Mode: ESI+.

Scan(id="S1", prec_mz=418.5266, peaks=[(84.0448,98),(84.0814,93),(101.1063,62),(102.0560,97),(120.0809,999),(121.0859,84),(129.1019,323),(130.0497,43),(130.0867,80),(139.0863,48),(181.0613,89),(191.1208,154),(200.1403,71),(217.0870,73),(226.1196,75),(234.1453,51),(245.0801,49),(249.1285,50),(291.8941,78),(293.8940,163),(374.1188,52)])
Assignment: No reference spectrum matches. Formula: undetermined. By mass alone: 130.0867 C6H12NO2+, 120.0809 C8H10N+, 84.0814 C5H10N+, 84.0448 C4H6NO+. RT 2.8 min.

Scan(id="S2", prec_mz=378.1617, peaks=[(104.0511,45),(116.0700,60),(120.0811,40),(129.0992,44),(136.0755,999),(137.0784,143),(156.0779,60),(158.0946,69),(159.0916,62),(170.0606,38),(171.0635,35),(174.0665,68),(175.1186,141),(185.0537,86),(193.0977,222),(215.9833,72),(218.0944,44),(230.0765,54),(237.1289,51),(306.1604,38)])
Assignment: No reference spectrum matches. Formula: undetermined. By mass alone: 159.0916 C10H11N2+, 116.0700 C5H10NO2+. RT 2.8 min.

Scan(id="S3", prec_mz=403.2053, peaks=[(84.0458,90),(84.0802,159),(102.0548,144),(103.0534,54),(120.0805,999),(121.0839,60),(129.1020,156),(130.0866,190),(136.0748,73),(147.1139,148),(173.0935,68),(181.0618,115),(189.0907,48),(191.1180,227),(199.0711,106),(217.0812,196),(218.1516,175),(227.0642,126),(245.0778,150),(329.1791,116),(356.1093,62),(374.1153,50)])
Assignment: Ion formula probably C22H31N2O3S+. Confidence 0.52. RT 2.9 min.
Fragment ions: m/z 227.0642 C13H11N2S+; m/z 191.1180 C11H15N2O+; m/z 189.0907 C12H13O2+; m/z 181.0618 C8H9N2O3+; m/z 136.0748 C8H10NO+; m/z 130.0866 C6H12NO2+; m/z 129.1020 C6H13N2O+; m/z 120.0805 C8H10N+; m/z 103.0534 C8H7+; m/z 102.0548 C4H8NO2+; m/z 84.0802 C5H10N+

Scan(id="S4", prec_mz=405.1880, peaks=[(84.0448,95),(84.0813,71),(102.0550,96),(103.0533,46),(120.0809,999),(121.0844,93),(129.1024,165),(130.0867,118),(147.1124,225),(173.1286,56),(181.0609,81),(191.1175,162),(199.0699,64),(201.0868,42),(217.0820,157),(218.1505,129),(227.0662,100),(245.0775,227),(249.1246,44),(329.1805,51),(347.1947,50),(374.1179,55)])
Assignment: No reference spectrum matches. Candidate ion formulas, none certain: C18H25N6O5+ 0.20; C17H29N2O9+ 0.13. By mass alone: 173.1286 C8H17N2O2+, 147.1124 C6H15N2O2+, 130.0867 C6H12NO2+, 129.1024 C6H13N2O+, 120.0809 C8H10N+, 102.0550 C4H8NO2+, 84.0813 C5H10N+, 84.0448 C4H6NO+. RT 2.9 min.

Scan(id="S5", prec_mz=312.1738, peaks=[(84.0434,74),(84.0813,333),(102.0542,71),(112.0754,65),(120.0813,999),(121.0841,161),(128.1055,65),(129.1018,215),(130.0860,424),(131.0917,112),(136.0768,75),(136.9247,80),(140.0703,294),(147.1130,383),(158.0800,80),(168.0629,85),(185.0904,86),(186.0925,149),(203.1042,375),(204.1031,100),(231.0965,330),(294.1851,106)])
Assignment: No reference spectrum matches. Candidate ion formulas, none certain: C15H26N3O2S+ 0.10. By mass alone: 147.1130 C6H15N2O2+, 120.0813 C8H10N+, 84.0813 C5H10N+. RT 2.9 min.

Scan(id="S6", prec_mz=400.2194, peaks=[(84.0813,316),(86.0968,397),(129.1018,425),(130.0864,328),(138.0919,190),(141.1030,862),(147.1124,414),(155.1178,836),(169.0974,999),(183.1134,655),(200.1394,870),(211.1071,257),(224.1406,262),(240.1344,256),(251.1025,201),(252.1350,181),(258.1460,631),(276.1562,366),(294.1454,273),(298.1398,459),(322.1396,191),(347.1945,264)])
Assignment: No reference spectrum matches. Candidate ion formulas, none certain: C17H30N5O6+ 0.12. By mass alone: 169.0974 C8H13N2O2+, 147.1124 C6H15N2O2+, 141.1030 C7H13N2O+, 138.0919 C8H12NO+, 130.0864 C6H12NO2+, 86.0968 C5H12N+, 84.0813 C5H10N+. RT 2.9 min.

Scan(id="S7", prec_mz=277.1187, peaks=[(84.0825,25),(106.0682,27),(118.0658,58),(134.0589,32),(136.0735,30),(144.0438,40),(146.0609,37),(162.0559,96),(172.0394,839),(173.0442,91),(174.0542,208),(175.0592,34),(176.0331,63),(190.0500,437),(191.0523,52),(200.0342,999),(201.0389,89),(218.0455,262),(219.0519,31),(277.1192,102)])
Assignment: Ion formula probably C14H17N2O4+. Confidence 0.67. RT 3.0 min.
Fragment ions: m/z 277.1192 C14H17N2O4+ (precursor); m/z 218.0455 C11H8NO4+; m/z 200.0342 C11H6NO3+; m/z 190.0500 C10H8NO3+; m/z 174.0542 C10H8NO2+; m/z 172.0394 C10H6NO2+; m/z 162.0559 C9H8NO2+; m/z 144.0438 C9H6NO+; m/z 118.0658 C8H8N+

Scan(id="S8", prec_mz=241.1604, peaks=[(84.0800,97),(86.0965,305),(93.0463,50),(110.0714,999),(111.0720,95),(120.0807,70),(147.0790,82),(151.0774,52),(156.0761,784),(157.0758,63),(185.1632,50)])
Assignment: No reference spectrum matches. Formula: undetermined. RT 3.0 min.

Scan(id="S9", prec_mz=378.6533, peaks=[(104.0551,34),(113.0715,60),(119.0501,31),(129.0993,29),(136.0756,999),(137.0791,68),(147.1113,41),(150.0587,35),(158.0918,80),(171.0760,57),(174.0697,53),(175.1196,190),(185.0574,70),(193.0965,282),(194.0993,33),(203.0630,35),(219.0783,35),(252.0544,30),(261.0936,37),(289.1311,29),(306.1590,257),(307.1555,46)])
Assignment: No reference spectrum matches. Formula: undetermined. By mass alone: 171.0760 C7H11N2O3+, 158.0918 C6H12N3O2+, 113.0715 C5H9N2O+. RT 3.0 min.

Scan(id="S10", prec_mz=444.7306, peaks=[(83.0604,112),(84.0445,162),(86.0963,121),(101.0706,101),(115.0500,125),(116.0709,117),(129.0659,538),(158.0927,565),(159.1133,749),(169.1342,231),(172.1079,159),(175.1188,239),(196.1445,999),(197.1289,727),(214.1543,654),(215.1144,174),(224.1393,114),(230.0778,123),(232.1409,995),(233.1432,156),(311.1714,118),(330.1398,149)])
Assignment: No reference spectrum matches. Formula: undetermined. By mass alone: 172.1079 C7H14N3O2+, 169.1342 C9H17N2O+, 159.1133 C7H15N2O2+, 129.0659 C5H9N2O2+, 116.0709 C5H10NO2+, 115.0500 C4H7N2O2+, 101.0706 C4H9N2O+, 86.0963 C5H12N+, 84.0445 C4H6NO+, 83.0604 C4H7N2+. RT 3.0 min.

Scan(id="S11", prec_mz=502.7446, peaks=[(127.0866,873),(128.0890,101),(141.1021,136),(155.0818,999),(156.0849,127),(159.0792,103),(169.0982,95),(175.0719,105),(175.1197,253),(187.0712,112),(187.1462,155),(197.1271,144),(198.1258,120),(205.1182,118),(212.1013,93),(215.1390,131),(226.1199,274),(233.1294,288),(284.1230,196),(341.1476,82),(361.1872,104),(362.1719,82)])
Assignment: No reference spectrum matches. Formula: undetermined. By mass alone: 155.0818 C7H11N2O2+, 127.0866 C6H11N2O+. RT 3.1 min.

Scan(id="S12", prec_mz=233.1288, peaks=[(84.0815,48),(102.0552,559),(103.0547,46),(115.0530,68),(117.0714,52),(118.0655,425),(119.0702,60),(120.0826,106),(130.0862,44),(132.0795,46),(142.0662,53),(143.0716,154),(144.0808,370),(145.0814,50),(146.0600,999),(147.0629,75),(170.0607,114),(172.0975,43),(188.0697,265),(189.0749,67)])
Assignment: [M+H]+ of C13H16N2O2; best candidate, uncertain: 2-(dimethylamino)-3-(1H-indol-3-yl)propanoic acid, CN(C)C(Cc1c[nH]c2ccccc12)C(=O)O. Class: Indoles and derivatives. Confidence 0.64. RT 3.1 min.
Fragment ions: m/z 188.0697 C11H10NO2+; m/z 170.0607 C11H8NO+; m/z 146.0600 C9H8NO+; m/z 144.0808 C10H10N+; m/z 130.0862 C6H12NO2+; m/z 118.0655 C8H8N+; m/z 103.0547 C8H7+; m/z 102.0552 C4H8NO2+; m/z 84.0815 C5H10N+
Candidates for C13H16N2O2 [M+H]+, with the chance of each: 2-(dimethylamino)-3-(1H-indol-3-yl)propanoic acid, CN(C)C(Cc1c[nH]c2ccccc12)C(=O)O (0.64); not listed (0.36)

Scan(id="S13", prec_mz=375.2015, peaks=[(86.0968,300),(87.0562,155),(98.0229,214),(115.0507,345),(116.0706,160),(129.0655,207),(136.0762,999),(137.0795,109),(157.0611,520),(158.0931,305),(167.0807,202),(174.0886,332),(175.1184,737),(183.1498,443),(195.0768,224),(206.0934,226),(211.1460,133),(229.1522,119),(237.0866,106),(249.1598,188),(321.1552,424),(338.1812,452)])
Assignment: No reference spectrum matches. Formula: undetermined. By mass alone: 157.0611 C6H9N2O3+, 136.0762 C8H10NO+, 129.0655 C5H9N2O2+, 116.0706 C5H10NO2+, 86.0968 C5H12N+. RT 3.1 min.

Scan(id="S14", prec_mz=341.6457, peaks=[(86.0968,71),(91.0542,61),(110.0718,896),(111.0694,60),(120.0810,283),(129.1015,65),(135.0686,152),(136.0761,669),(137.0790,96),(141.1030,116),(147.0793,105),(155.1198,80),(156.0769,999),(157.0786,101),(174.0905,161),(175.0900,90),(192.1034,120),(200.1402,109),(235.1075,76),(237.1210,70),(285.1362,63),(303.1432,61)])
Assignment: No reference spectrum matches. Formula: undetermined. By mass alone: 141.1030 C7H13N2O+, 136.0761 C8H10NO+, 120.0810 C8H10N+, 91.0542 C7H7+, 86.0968 C5H12N+. RT 3.2 min.

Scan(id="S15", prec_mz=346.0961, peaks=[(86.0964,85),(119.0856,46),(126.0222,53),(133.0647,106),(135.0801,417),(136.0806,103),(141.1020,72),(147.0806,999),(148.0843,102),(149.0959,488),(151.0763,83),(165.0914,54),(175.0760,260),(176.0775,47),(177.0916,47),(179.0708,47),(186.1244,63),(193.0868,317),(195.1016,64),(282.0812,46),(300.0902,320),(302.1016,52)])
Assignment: Ion C14H20NO7S+, likely [M+H]+ of C14H19NO7S; structure open. Confidence 0.71. RT 3.2 min.
Fragment ions: m/z 300.0902 C13H18NO5S+; m/z 195.1016 C11H15O3+; m/z 193.0868 C11H13O3+; m/z 179.0708 C10H11O3+; m/z 177.0916 C11H13O2+; m/z 175.0760 C11H11O2+; m/z 165.0914 C10H13O2+; m/z 151.0763 C9H11O2+; m/z 149.0959 C10H13O+; m/z 147.0806 C10H11O+; m/z 135.0801 C9H11O+; m/z 133.0647 C9H9O+; m/z 126.0222 C2H8NO3S+; m/z 119.0856 C9H11+; m/z 86.0964 C5H12N+

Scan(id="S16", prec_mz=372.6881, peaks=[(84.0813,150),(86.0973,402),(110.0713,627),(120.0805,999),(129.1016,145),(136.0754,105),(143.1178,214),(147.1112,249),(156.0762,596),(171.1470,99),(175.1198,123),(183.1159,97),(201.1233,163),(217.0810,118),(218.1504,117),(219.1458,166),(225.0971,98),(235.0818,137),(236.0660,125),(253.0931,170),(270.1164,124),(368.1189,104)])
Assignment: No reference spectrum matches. Formula: undetermined. By mass alone: 156.0762 C6H10N3O2+, 143.1178 C7H15N2O+, 120.0805 C8H10N+, 110.0713 C5H8N3+, 84.0813 C5H10N+. RT 3.3 min.

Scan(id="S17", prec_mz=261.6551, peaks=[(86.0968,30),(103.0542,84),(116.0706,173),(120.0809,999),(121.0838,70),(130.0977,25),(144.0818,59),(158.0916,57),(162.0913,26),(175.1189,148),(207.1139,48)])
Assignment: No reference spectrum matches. Formula: undetermined. RT 3.3 min.

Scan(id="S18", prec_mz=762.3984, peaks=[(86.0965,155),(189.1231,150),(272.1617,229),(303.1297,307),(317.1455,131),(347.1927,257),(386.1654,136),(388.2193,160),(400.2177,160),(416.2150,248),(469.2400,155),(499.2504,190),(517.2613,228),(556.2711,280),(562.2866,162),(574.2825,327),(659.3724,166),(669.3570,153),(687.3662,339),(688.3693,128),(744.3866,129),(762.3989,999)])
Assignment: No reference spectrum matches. Formula: undetermined. Precursor loses H2O to 744.3866, C2H5NO2 to 687.3662. By mass alone: 86.0965 C5H12N+. RT 3.4 min.

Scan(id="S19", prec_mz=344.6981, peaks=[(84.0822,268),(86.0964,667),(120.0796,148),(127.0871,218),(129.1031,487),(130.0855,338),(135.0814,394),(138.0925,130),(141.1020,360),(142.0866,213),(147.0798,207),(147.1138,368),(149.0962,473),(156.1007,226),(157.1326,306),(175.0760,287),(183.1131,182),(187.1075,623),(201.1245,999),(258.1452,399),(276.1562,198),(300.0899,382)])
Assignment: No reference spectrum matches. Formula: undetermined. By mass alone: 142.0866 C7H12NO2+, 129.1031 C6H13N2O+, 127.0871 C6H11N2O+, 86.0964 C5H12N+. RT 3.4 min.

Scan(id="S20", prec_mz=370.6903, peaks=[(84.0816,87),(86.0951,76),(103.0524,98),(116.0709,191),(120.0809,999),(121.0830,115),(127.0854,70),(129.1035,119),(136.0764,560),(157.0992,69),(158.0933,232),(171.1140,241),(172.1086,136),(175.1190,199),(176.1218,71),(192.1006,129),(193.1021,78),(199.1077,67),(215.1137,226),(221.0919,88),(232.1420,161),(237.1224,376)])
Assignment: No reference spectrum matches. Formula: undetermined. By mass alone: 136.0764 C8H10NO+, 120.0809 C8H10N+, 116.0709 C5H10NO2+, 84.0816 C5H10N+. RT 3.4 min.

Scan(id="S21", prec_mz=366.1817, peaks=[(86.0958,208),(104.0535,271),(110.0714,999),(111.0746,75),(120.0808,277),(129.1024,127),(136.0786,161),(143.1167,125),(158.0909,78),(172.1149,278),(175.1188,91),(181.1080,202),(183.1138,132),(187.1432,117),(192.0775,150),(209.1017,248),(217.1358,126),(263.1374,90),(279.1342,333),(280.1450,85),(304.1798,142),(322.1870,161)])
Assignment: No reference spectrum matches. Formula: undetermined. By mass alone: 129.1024 C6H13N2O+, 120.0808 C8H10N+, 110.0714 C5H8N3+, 86.0958 C5H12N+. RT 3.4 min.

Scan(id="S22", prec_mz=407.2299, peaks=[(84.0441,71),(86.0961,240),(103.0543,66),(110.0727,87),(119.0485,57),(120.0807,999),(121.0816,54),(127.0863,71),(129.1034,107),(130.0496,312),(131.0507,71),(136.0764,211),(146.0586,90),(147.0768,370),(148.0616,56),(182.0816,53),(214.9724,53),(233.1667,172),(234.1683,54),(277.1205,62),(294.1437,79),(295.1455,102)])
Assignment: Tentatively Phe-Leu-Gln, CC(C)CC(NC(=O)C(N)Cc1ccccc1)C(=O)NC(CCC(N)=O)C(=O)O or a related isomer (C20H30N4O5, [M+H]+). Class: Polypeptides. Confidence 0.52. RT 3.4 min.
Fragment ions: m/z 295.1455 C18H19N2O2+; m/z 294.1437 C14H20N3O4+; m/z 182.0816 C9H12NO3+; m/z 147.0768 C5H11N2O3+; m/z 136.0764 C8H10NO+; m/z 130.0496 C5H8NO3+; m/z 127.0863 C6H11N2O+; m/z 120.0807 C8H10N+; m/z 119.0485 C8H7O+; m/z 103.0543 C8H7+; m/z 86.0961 C5H12N+; m/z 84.0441 C4H6NO+
Candidates for C20H30N4O5 [M+H]+, with the chance of each: Phe-Leu-Gln, CC(C)CC(NC(=O)C(N)Cc1ccccc1)C(=O)NC(CCC(N)=O)C(=O)O (0.41); Phe-Ile-Gln, CCC(C)C(NC(=O)C(N)Cc1ccccc1)C(=O)NC(CCC(N)=O)C(=O)O (0.08); not listed (0.51)

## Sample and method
Organism or sample type: Kyphosus
Acquired on: maXis
Extract: 50% MeOH/H2O
Method: polar C18, ESI positive, DDA, maXis HD
Gut section: midgut 3
Material: gut digesta
Project: Fishgut Samples from Kona June 2019
MassIVE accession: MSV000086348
